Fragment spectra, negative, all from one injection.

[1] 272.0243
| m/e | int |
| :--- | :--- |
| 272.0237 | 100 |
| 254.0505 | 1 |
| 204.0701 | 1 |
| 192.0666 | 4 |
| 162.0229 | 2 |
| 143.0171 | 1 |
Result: Main product ions: 192.0666 C10H10NO3-, 143.0171 C6H7O2S-. Tentative composition C10H10NO6S-. (p = 0.57). Collision energy 10.

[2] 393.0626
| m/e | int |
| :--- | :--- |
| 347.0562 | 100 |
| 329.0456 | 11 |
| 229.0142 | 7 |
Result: Tentative formulas, best first: C15H18ClO10- (100% of fragment height). Precursor loses CH2O2 to 347.0562, CH2O2 + H2O to 329.0456. Collision energy 20.

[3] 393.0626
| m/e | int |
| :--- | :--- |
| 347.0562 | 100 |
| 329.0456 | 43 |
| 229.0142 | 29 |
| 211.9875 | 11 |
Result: Precursor loses CH2O2 to 347.0562, CH2O2 + H2O to 329.0456. Collision energy 25.

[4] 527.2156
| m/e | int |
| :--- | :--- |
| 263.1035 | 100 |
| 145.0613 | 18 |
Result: Tentative composition C26H31N4O8-. (p = 0.66). Collision energy 20.

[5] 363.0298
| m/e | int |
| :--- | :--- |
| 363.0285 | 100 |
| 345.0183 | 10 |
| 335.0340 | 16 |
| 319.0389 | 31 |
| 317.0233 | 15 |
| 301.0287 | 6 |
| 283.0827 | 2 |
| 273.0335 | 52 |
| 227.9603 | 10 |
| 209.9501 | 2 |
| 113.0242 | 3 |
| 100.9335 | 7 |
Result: Tentative formulas, best first: C15H11N2O7S- (83% of fragment height). Precursor loses H2O to 345.0183, CO to 335.0340, CO2 to 319.0389, CH2O2 to 317.0233. Fragments with one fitting formula: 113.0242 C5H5O3-. Collision energy 15.

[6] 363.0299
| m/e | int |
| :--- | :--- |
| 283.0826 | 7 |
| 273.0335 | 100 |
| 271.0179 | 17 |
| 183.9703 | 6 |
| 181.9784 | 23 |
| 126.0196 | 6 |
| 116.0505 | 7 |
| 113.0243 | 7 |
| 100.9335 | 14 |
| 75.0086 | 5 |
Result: Tentative formulas, best first: C15H11N2O7S- (85% of fragment height). If C15H11N2O7S-: peaks explained: 273.0335 C13H9N2O3S-, 271.0179 C13H7N2O3S-, 116.0505 C8H6N-, 113.0243 C5H5O3-. Collision energy 30.

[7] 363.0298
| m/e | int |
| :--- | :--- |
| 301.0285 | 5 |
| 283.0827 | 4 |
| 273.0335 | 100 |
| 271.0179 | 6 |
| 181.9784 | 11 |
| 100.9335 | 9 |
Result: Tentative formulas, best first: C15H11N2O7S- (86% of fragment height). Collision energy 25.

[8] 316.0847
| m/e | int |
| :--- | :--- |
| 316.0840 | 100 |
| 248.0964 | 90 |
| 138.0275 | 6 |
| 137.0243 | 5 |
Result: Tentative formulas, best first: C13H18NO6S- (63% of fragment height). Collision energy 10.

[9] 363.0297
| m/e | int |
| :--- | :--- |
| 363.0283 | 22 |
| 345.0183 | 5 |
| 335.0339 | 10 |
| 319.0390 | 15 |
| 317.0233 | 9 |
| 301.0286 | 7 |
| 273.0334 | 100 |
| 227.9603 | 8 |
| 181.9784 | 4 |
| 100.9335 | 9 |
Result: Tentative formulas, best first: C15H11N2O7S- (85% of fragment height). Precursor loses CO2 to 319.0390. Collision energy 20.

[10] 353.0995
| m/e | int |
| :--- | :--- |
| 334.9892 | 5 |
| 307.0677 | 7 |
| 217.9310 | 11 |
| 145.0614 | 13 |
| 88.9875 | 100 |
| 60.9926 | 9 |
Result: Tentative formulas, best first: C15H17N2O8- (80% of fragment height). If right, neutral C15H18N2O8, [M-H]-. If C15H17N2O8-: main product ions: 145.0614 C5H9N2O3-, 88.9875 C2HO4-, 60.9926 CHO3-. Collision energy 25.

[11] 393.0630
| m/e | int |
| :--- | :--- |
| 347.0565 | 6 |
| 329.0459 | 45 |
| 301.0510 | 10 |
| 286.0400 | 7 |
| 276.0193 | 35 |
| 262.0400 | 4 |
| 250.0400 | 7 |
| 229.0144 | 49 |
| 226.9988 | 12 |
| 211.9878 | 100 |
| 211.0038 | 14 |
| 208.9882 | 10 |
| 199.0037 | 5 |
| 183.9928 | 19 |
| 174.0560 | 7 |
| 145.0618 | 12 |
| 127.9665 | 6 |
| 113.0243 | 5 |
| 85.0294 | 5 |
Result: Tentative formulas, best first: C13H19N2O8P2- (100% of fragment height). Precursor loses CH2O2 + H2O to 329.0459. Fragments with one fitting formula: 113.0243 C5H5O3-. Collision energy 40.

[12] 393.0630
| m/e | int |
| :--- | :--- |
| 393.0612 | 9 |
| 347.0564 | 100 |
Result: Tentative formulas, best first: C21H13O8- (92% of fragment height). Precursor loses CH2O2 to 347.0564. Collision energy 15.

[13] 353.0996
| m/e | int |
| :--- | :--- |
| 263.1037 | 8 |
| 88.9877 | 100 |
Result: Tentative formulas, best first: C15H17N2O8- (94% of fragment height). If right, neutral C15H18N2O8, [M-H]-. Collision energy 10.

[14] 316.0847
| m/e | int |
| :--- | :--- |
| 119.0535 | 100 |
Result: Tentative formulas, best first: C13H18NO6S- (100% of fragment height). Collision energy 40.

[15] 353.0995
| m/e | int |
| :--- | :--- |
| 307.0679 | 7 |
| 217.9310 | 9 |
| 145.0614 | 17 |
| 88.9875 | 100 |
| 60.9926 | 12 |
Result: Tentative formulas, best first: C15H17N2O8- (83% of fragment height). If right, neutral C15H18N2O8, [M-H]-. If C15H17N2O8-: peaks explained: 145.0614 C5H9N2O3-, 88.9875 C2HO4-, 60.9926 CHO3-. Collision energy 30.

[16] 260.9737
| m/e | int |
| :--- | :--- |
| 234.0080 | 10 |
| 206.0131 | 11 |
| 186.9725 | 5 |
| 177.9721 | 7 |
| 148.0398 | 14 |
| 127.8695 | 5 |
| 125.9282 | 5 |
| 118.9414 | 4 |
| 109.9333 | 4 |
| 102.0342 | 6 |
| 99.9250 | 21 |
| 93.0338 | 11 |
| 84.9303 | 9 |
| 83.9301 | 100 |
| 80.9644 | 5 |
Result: Tentative composition C10H7Cl2O4-. This scan alone may not settle the call. Much of the strong signal is not assigned to this ion. Collision energy 50.

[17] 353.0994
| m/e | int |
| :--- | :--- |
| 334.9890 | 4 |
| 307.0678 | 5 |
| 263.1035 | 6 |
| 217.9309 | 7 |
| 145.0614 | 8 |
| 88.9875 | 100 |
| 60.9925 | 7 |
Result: Tentative formulas, best first: C15H17N2O8- (83% of fragment height). If right, neutral C15H18N2O8, [M-H]-. Fragments with one fitting formula: 145.0614 C5H9N2O3-. Collision energy 20.

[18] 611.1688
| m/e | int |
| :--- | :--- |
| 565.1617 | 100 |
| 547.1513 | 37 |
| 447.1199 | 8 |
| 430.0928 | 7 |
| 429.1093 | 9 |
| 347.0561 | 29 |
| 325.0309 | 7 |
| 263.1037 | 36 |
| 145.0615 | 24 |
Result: Tentative formulas, best first: C33H27N2O10- (98% of fragment height). Precursor loses CH2O2 to 565.1617, CH2O2 + H2O to 547.1513. Fragments with one fitting formula: 145.0615 C5H9N2O3-. Collision energy 25.

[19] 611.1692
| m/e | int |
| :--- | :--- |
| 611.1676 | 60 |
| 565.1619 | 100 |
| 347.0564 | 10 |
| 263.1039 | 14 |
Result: Tentative formulas, best first: C33H27N2O10- (100% of fragment height); C31H32O11P- (100% of fragment height). Precursor loses CH2O2 to 565.1619. Collision energy 15.

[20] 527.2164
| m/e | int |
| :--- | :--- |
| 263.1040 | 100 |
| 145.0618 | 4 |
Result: Tentative composition C26H31N4O8-. (p = 0.66). Collision energy 15.

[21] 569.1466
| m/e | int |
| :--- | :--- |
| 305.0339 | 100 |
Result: Tentative formulas, best first: C18H34O18P- (100% of fragment height). Collision energy 20.

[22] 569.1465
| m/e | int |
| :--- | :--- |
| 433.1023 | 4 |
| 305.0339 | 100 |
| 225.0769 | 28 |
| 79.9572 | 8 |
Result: No confident match or formula. Collision energy 30.

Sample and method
Species named by the depositors: Homo sapiens
Dataset: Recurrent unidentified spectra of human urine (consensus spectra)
